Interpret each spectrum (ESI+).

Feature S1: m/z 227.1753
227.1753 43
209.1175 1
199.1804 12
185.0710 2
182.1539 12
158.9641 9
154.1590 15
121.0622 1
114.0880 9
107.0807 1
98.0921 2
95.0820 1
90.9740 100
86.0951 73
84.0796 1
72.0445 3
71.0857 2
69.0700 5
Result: Losses from the precursor: CO to 199.1804, CH3NO to 182.1539. Ion C12H23N2O2+, likely [M+H]+ of C12H22N2O2; structure open. Likely class: Carboxylic acids and derivatives. This scan alone may not settle the call. Eluted at 10.7 min.
Structure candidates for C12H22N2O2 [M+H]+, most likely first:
  Cyclo(L-leucyl-leucyl), CC(C)CC1NC(=O)C(CC(C)C)NC1=O 10%
  other 90%

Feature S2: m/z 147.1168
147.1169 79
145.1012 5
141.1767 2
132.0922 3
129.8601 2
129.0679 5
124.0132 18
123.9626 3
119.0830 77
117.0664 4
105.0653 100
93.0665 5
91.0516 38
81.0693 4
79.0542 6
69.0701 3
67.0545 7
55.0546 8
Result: Tentative composition C11H15+. This scan alone may not settle the call. Some main peaks are unassigned, so the spectrum may be mixed. Eluted at 11.3 min.

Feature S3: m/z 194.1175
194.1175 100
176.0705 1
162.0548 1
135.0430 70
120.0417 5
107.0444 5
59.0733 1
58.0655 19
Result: Losses from the precursor: C3H9N to 135.0430. Fragment formulas: 135.0430 C8H7O2+, 58.0655 C3H8N+. Tentatively (4-carboxyphenyl)methyl-trimethylazanium, C[N+](C)(C)Cc1ccc(C(=O)O)cc1 (C11H16NO2, [M]+). Eluted at 10.9 min.
Structure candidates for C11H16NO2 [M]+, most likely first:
  (4-carboxyphenyl)methyl-trimethylazanium, C[N+](C)(C)Cc1ccc(C(=O)O)cc1 58%
  (3-carboxyphenyl)methyl-trimethylazanium, C[N+](C)(C)Cc1cccc(C(=O)O)c1 6%
  other 36%

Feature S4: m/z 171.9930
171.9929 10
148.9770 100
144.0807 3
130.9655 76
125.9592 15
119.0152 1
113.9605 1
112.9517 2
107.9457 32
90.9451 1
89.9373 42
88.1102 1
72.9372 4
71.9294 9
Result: Reads as inorganic or metal-containing ion. Eluted at 10.8 min.

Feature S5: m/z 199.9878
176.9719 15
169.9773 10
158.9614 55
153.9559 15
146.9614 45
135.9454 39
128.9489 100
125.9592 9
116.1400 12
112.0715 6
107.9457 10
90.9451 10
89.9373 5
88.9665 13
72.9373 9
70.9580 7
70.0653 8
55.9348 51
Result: Reads as inorganic or metal-containing ion. Eluted at 11.1 min.

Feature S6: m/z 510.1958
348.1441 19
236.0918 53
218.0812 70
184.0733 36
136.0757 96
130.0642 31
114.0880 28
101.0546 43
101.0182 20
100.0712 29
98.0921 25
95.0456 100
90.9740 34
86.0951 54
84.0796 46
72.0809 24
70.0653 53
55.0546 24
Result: Fragments with one fitting formula: 136.0757 C8H10NO+, 130.0642 C9H8N+, 70.0653 C4H8N+. Formula: undetermined. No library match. Eluted at 10.8 min.

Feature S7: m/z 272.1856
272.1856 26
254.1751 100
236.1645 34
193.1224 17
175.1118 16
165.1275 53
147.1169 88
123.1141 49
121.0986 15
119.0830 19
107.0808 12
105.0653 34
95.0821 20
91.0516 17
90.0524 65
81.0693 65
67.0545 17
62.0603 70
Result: Losses from the precursor: H2O to 254.1751, 2 H2O to 236.1645. The ion is C14H26NO4+. This scan alone may not settle the call. Eluted at 10.6 min.

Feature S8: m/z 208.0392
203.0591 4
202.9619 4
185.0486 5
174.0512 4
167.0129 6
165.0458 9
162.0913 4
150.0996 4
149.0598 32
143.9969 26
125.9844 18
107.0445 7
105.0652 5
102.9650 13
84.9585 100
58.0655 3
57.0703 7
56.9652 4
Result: Reads as inorganic or metal-containing ion. Eluted at 11.1 min.

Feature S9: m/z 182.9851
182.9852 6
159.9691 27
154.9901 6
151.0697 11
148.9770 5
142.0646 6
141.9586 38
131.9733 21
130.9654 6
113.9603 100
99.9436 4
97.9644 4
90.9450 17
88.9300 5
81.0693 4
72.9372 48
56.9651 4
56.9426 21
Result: Reads as inorganic or metal-containing ion. Eluted at 10.9 min.

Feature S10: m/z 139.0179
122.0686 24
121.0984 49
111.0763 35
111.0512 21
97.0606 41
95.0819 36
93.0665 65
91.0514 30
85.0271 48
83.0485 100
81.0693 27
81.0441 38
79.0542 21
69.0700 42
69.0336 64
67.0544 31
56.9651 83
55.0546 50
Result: Formula: undetermined. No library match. Eluted at 10.9 min.

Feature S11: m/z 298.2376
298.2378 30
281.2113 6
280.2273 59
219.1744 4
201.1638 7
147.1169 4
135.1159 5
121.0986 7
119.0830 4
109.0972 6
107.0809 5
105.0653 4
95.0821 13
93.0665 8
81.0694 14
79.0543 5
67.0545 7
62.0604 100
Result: Main product ions: 201.1638 C15H21+, 81.0694 C6H9+, 62.0604 C2H8NO+. A weak lead: NAE 15:2;O, C17H31NO3, [M+H]+. Eluted at 10.9 min.

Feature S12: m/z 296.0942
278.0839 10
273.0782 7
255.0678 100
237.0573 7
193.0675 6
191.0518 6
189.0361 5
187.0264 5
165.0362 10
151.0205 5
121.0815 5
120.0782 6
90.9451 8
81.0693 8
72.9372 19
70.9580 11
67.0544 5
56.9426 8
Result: Probably not a sample metabolite as such: iron adduct ion, FeC14H21N2Na+. Eluted at 11.2 min.

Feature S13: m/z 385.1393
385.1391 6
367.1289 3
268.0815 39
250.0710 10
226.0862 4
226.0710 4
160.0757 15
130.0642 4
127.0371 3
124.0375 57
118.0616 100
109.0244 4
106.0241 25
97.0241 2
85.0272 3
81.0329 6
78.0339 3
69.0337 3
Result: Peaks explained: 268.0815 C12H14NO6+, 250.0710 C12H12NO5+, 160.0757 C10H10NO+. [M+H]+ of C20H20N2O6; a weak lead is O=C(OCC1OC(n2ccc3ccccc32)C(O)C(O)C1O)c1cccnc1 or something close to it. Eluted at 10.8 min.
Structure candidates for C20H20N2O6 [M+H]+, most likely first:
  O=C(OCC1OC(n2ccc3ccccc32)C(O)C(O)C1O)c1cccnc1 39%
  other 61%

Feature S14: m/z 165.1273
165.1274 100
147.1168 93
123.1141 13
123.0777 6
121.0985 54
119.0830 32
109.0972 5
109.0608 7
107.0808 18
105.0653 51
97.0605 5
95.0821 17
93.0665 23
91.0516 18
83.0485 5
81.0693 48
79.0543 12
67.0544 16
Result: Losses from the precursor: H2O to 147.1168. The ion is C11H17O+. Possibly formed in the source. Eluted at 11.3 min.

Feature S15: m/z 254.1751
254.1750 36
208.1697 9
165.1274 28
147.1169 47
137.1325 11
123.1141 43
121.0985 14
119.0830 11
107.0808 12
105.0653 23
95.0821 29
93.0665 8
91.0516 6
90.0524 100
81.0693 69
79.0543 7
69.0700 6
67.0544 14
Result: The ion is C14H24NO3+. Another ion of the same compound would help confirm this. Some main peaks are unassigned, so the spectrum may be mixed. Eluted at 10.6 min.

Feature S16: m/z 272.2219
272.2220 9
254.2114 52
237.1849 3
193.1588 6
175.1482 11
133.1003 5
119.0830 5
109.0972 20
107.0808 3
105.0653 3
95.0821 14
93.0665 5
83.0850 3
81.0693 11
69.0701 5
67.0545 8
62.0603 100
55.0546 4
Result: Losses from the precursor: H2O to 254.2114. Ion C15H30NO3+, likely [M+H]+ of C15H29NO3; structure open. Eluted at 11.3 min.
Structure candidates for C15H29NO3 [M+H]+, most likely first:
  CC(=O)CCCCCCCCCCC(=O)NCCO (in silico) 14%
  other 86%

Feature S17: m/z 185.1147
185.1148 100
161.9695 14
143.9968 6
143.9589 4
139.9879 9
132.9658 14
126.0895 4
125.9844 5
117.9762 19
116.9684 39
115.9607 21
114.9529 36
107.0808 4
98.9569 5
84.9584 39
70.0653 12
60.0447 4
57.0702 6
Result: Reads as inorganic or metal-containing ion. This scan alone may not settle the call. Eluted at 11.1 min.

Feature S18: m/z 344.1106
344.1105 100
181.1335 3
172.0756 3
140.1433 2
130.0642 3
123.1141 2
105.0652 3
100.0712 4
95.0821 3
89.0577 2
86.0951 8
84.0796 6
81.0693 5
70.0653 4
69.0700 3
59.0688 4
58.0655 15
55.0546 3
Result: Main product ions: 86.0951 C5H12N+, 58.0655 C3H8N+. Tentative composition C16H19NNaO6+. Eluted at 10.7 min.

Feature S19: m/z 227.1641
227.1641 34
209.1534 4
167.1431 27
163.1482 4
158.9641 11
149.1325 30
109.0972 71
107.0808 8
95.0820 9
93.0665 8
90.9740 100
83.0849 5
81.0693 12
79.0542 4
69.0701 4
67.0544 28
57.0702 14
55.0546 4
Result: Losses from the precursor: C2H4O2 to 167.1431. Fragments: 167.1431 C11H19O+, 149.1325 C11H17+, 67.0544 C5H7+. The ion is C13H23O3+. Some main peaks are unassigned, so the spectrum may be mixed. Eluted at 11.0 min.

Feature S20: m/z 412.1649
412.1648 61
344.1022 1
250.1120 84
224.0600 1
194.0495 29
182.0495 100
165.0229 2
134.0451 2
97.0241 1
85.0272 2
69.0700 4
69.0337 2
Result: Losses from the precursor: C6H10O5 to 250.1120. Fragment formulas: 250.1120 C11H16N5S+, 194.0495 C7H8N5S+, 182.0495 C6H8N5S+, 69.0700 C5H9+. Ion C17H26N5O5S+, likely [M+H]+ of C17H25N5O5S; structure open. Likely class: Purine nucleosides. Eluted at 11.3 min.
Structure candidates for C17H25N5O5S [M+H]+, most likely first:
  CSc1nc(NCC=C(C)C)c2ncn(C3OC(CO)C(O)C(O)C3O)c2n1 (in silico) 21%
  other 79%

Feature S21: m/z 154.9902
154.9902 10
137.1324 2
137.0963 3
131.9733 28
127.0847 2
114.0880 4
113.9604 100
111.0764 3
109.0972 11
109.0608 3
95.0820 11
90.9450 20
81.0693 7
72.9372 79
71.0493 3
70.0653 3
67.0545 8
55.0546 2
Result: Reads as inorganic or metal-containing ion. Eluted at 11.2 min.

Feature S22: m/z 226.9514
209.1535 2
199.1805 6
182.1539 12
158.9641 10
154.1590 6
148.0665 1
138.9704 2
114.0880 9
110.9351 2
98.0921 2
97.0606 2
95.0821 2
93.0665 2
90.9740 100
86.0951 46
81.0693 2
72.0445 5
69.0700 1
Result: Probably not a sample metabolite as such: salt cluster ion, C3H3O6Na4+. Eluted at 10.8 min.

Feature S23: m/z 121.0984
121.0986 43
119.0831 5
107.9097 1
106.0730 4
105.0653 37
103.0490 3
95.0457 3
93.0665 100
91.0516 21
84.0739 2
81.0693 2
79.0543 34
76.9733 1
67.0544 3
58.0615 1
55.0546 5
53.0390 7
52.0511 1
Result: Losses from the precursor: C2H4 to 93.0665. Fragments with one fitting formula: 105.0653 C3H9N2O2+. Formula: undetermined. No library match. Eluted at 11.2 min.

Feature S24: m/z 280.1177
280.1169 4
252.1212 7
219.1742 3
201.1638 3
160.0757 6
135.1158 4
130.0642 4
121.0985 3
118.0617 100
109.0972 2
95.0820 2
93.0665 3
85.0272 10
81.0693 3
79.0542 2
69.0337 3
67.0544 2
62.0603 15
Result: Main product ions: 252.1212 C13H18NO4+, 160.0757 C10H10NO+, 135.1158 C10H15+, 130.0642 C9H8N+, 85.0272 C4H5O2+, 62.0603 C2H8NO+. Tentatively iglu#1, OCC1OC(n2ccc3ccccc32)C(O)C(O)C1O (C14H17NO5, [M+H]+). Eluted at 10.8 min.
Structure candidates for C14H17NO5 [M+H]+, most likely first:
  iglu#1, OCC1OC(n2ccc3ccccc32)C(O)C(O)C1O 51%
  other 49%

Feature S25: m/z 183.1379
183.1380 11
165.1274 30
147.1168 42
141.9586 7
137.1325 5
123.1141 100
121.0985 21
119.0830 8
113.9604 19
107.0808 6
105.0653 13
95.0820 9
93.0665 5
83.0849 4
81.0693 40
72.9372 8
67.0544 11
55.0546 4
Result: Losses from the precursor: H2O to 165.1274, 2 H2O to 147.1168. The ion is C11H19O2+. This scan alone may not settle the call. Some main peaks are unassigned, so the spectrum may be mixed. Eluted at 11.3 min.

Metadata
Source: Caenorhabditis elegans
Mass spectrometer: Q Exactive HF
Method: positive ion mode
Material: spent medium (exo-metabolome)
Genotype: cest-33 mutant
Dataset: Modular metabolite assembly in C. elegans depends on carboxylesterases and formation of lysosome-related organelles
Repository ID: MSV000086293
